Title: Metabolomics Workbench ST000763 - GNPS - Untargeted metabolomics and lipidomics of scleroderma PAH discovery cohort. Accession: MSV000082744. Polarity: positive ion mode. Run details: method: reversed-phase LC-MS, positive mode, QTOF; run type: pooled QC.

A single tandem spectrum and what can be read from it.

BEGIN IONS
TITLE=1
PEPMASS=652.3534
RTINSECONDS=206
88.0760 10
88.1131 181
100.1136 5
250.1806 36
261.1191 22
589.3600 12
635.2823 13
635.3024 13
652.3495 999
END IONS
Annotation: By mass alone: 88.1131 C5H14N+, 88.0760 C4H10NO+. Formula: undetermined. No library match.
